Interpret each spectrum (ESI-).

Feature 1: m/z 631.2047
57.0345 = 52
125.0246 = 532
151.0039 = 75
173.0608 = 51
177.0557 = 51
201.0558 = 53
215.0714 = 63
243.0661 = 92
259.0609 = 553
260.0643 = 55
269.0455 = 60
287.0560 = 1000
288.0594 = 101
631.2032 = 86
Small ions: 125.0246 C6H5O3-, 57.0345 C3H5O-. Candidate ion formulas, none certain: C31H35O14- 0.29. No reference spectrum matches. CE 27.5.

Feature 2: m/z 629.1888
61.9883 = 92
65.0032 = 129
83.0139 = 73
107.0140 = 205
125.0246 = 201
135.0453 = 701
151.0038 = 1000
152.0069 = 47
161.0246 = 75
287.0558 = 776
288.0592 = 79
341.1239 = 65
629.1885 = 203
Small ions: 125.0246 C6H5O3-, 83.0139 C4H3O2-. No confident formula. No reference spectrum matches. CE 27.5.

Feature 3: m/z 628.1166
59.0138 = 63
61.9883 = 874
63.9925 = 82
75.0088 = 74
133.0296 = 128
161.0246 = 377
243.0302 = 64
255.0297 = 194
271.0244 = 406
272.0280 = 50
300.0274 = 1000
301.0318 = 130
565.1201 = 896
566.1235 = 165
Small ions: 75.0088 C2H3O3-, 59.0138 C2H3O2-. No confident formula. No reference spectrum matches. CE 27.5.

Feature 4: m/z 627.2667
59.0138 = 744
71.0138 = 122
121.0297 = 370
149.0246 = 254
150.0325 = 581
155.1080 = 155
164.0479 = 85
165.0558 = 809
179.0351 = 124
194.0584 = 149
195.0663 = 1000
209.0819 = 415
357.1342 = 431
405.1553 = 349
Small ions: 155.1080 C9H15O2-, 71.0138 C3H3O2-, 59.0138 C2H3O2-. Candidate ion formulas, none certain: C30H43O14- 0.39. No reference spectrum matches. CE 27.5.

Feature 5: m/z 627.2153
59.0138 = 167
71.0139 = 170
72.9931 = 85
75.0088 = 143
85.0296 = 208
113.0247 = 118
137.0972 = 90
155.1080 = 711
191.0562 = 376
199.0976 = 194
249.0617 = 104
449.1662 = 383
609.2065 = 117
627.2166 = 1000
Losses from the precursor: H2O to 609.2065. Candidate ion formulas, none certain: C25H39O18- 0.64. If C25H39O18-: fragments: 609.2065 C25H37O17-, 449.1662 C19H29O12-, 249.0617 C9H13O8-, 199.0976 C10H15O4-, 191.0562 C7H11O6-, 155.1080 C9H15O2-, 137.0972 C9H13O-, 113.0247 C5H5O3-, 85.0296 C4H5O2-, 75.0088 C2H3O3-, 72.9931 C2HO3-, 71.0139 C3H3O2-, 59.0138 C2H3O2-. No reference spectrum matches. CE 27.5.

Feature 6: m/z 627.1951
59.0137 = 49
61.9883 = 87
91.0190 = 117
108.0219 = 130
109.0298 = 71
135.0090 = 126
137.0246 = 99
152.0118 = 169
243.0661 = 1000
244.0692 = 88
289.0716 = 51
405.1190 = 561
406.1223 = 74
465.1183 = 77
Tentatively O=C(OCc1ccccc1)c1cccc(OC2OC(CO)C(O)C(O)C2O)c1OC1OC(CO)C(O)C(O)C1O or a related isomer (C26H32O14, [M+CH3COO]-). CE 27.5.
Structure candidates for C26H32O14 [M+CH3COO]-, most likely first: O=C(OCc1ccccc1)c1cccc(OC2OC(CO)C(O)C(O)C2O)c1OC1OC(CO)C(O)C(O)C1O 0.29; O=C(OCc1ccccc1)c1cc(OC2OC(CO)C(O)C(O)C2O)ccc1OC1OC(CO)C(O)C(O)C1O (in silico) 0.03; none of these 0.68
Peak formulas, by exact mass: 59.0137 C2H3O2-; 108.0219 C6H4O2-•; 109.0298 C6H5O2-; 137.0246 C7H5O3-; 152.0118 C7H4O4-•; 243.0661 C14H11O4-; 289.0716 C15H13O6-; 405.1190 C20H21O9-; 465.1183 C25H21O9- (C3H14O7 lost)

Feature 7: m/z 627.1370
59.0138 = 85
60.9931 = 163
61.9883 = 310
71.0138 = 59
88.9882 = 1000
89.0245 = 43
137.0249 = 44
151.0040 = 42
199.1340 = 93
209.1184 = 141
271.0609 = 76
Candidate ion formulas, none certain: C18H31N2O22- 0.50. If C18H31N2O22-: fragments: 271.0609 C15H11O5-, 209.1184 C12H17O3-, 199.1340 C11H19O3-, 137.0249 C7H5O3-, 89.0245 C3H5O3-, 88.9882 C2HO4-, 71.0138 C3H3O2-, 60.9931 CHO3-, 59.0138 C2H3O2-. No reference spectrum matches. CE 27.5.

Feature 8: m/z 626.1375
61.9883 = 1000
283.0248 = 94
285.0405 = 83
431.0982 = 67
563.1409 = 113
Candidate ion formulas, none certain: C26H28NO17- 0.21. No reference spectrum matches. CE 27.5.

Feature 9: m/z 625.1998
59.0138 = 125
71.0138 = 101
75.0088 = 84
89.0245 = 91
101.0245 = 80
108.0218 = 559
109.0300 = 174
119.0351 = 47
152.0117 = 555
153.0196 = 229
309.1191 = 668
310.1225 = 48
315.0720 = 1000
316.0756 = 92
Ion formula probably C25H37O18-. CE 27.5.
Peak formulas, by exact mass: 59.0138 C2H3O2-; 71.0138 C3H3O2-; 75.0088 C2H3O3-; 89.0245 C3H5O3-; 101.0245 C4H5O3-; 108.0218 C6H4O2-•; 109.0300 C6H5O2-; 119.0351 C4H7O4-; 152.0117 C7H4O4-•; 153.0196 C7H5O4-; 309.1191 C12H21O9-; 315.0720 C13H15O9-

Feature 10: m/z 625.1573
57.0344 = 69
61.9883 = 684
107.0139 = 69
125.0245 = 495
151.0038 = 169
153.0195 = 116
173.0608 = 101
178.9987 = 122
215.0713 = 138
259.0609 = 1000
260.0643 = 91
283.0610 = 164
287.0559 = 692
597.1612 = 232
Small ions: 125.0245 C6H5O3-, 57.0344 C3H5O-. No confident formula. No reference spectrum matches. CE 27.5.

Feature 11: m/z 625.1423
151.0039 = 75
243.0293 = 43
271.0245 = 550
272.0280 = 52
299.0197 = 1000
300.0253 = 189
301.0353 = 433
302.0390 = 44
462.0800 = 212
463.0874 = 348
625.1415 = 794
Tentatively q-Gal-glu, O=c1c(OC2OC(CO)C(O)C(O)C2O)c(-c2ccc(O)c(O)c2)oc2cc(OC3OC(CO)C(O)C(O)C3O)cc(O)c12 or a related isomer (C27H30O17, [M-H]-). Class: Flavonoids. CE 27.5.
Structure candidates for C27H30O17 [M-H]-, most likely first: q-Gal-glu, O=c1c(OC2OC(CO)C(O)C(O)C2O)c(-c2ccc(O)c(O)c2)oc2cc(OC3OC(CO)C(O)C(O)C3O)cc(O)c12 0.65; COC1OC(Oc2cc(O)c3c(=O)c(OC4OC(CO)C(O)C(O)C4O)c(-c4ccc(O)c(O)c4)oc3c2)C(O)C(O)C1O 0.04; none of these 0.31
Peak formulas, by exact mass: 243.0293 C13H7O5-; 301.0353 C15H9O7-; 462.0800 C21H18O12-•; 463.0874 C21H19O12- (C6H10O5 lost); 625.1415 precursor

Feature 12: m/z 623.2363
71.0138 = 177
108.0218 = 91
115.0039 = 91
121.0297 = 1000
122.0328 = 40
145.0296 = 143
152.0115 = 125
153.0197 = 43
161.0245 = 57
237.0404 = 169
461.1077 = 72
Small ions: 115.0039 C4H3O4-, 71.0138 C3H3O2-. No confident formula. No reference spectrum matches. CE 27.5.

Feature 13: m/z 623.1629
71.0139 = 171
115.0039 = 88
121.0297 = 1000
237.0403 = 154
Small ions: 115.0039 C4H3O4-, 71.0139 C3H3O2-. No confident formula. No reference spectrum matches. CE 27.5.

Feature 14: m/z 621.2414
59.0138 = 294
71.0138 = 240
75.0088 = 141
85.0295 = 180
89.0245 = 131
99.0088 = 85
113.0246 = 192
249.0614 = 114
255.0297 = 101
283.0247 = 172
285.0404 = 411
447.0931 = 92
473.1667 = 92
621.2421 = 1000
Small ions: 113.0246 C5H5O3-, 99.0088 C4H3O3-, 89.0245 C3H5O3-, 85.0295 C4H5O2-, 75.0088 C2H3O3-, 71.0138 C3H3O2-, 59.0138 C2H3O2-. Often a marker: 113.0246 (hexuronic acid or hexose fragment), 89.0245 (lactate); isomers are possible. Candidate ion formulas, none certain: C28H37N4O12- 0.21. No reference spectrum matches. CE 27.5.

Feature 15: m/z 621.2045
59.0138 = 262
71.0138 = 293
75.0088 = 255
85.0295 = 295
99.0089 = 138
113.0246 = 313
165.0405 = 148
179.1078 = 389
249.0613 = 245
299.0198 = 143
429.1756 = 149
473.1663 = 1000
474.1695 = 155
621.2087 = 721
Small ions: 113.0246 C5H5O3-, 99.0089 C4H3O3-, 85.0295 C4H5O2-, 75.0088 C2H3O3-, 71.0138 C3H3O2-, 59.0138 C2H3O2-. Often a marker: 113.0246 (hexuronic acid or hexose fragment); isomers are possible. No confident formula. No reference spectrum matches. CE 27.5.
